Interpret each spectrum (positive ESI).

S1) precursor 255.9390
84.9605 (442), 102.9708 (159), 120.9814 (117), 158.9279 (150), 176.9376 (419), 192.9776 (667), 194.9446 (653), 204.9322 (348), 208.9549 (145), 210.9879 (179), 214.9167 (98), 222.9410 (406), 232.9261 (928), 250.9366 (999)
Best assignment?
Likely inorganic or metal-containing ion. Estimated probability 0.80. Elutes at 0.9 min.

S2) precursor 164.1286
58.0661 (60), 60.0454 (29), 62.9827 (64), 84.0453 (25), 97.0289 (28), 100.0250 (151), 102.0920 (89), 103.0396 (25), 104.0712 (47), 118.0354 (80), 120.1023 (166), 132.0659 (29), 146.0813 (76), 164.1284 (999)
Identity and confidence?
C7H18NO3+; most likely C7H18NO3 as [M]+. No structure assigned. Elutes at 1.0 min.

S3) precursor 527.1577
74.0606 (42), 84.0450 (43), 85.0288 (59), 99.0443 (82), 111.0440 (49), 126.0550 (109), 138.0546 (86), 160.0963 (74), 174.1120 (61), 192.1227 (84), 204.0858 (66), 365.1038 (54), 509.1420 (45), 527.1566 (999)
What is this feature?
Mass differences fit C6H10O5 to 365.1038. Small ions: 85.0288 C4H5O2+, 84.0450 C4H6NO+, 74.0606 C3H8NO+. Possible markers: 84.0450 (glutamate or glutamine fragment). Elutes at 1.2 min.

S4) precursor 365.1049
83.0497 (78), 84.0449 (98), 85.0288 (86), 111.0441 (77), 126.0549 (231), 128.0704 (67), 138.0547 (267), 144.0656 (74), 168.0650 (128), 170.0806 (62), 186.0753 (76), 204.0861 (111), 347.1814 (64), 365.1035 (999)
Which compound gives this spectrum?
Small ions: 144.0656 C6H10NO3+, 85.0288 C4H5O2+, 84.0449 C4H6NO+. Possible markers: 84.0449 (glutamate or glutamine fragment). Elutes at 1.2 min.

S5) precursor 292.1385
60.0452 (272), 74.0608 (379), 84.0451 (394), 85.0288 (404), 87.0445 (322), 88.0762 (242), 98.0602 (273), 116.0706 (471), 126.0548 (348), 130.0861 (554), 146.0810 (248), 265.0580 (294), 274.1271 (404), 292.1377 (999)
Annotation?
Candidate ion formulas, none certain: C16H22NO2S+ (87% of fragment height). Mass differences fit H2O to 274.1271, C6H10O4 to 146.0810, C6H10O5 to 130.0861. Small ions: 146.0810 C6H12NO3+, 116.0706 C5H10NO2+, 88.0762 C4H10NO+, 87.0445 C4H7O2+, 85.0288 C4H5O2+, 84.0451 C4H6NO+, 74.0608 C3H8NO+, 60.0452 C2H6NO+. Possible markers: 84.0451 (glutamate or glutamine fragment). Elutes at 1.3 min.

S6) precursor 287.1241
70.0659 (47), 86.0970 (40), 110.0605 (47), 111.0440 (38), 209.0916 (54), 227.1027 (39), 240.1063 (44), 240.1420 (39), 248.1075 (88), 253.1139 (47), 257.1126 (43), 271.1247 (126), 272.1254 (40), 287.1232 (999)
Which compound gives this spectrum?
Mass differences fit CH2O to 257.1126, C2H4O2 to 227.1027. Small ions: 86.0970 C5H12N+, 70.0659 C4H8N+. Possible markers: 86.0970 (leucine or isoleucine immonium), 70.0659 (proline immonium). Elutes at 1.7 min.

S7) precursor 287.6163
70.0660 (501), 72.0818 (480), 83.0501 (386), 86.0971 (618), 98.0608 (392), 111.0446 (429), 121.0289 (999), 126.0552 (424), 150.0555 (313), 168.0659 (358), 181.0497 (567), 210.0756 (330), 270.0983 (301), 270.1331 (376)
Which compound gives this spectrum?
Small ions: 86.0971 C5H12N+, 83.0501 C5H7O+, 72.0818 C4H10N+, 70.0660 C4H8N+. Possible markers: 86.0971 (leucine or isoleucine immonium), 70.0660 (proline immonium). Elutes at 1.9 min.

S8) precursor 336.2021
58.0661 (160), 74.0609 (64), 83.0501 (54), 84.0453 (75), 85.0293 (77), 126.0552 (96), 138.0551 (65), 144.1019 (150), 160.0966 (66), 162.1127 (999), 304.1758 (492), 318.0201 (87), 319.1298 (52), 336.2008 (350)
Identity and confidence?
C15H30NO7+; most likely C15H29NO7 as [M+H]+. No structure assigned. Estimated probability 0.73. Elutes at 1.9 min.
Annotated peaks: 58.0661 C3H8N+; 74.0609 C3H8NO+; 83.0501 C5H7O+; 84.0453 C4H6NO+; 85.0293 C4H5O2+; 126.0552 C6H8NO2+; 138.0551 C7H8NO2+ (loss of C8H22O5); 144.1019 C7H14NO2+ (loss of C8H16O5); 160.0966 C7H14NO3+ (loss of C8H16O4); 162.1127 C7H16NO3+ (loss of C8H14O4); 304.1758 C14H26NO6+ (loss of CH4O); 336.2008 C15H30NO7+ (precursor)

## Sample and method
Listed for the study as a whole: Synechococcus, environmental samples
MS platform: Q Exactive
Sample metadata: method: Pos mode, MS2
Title: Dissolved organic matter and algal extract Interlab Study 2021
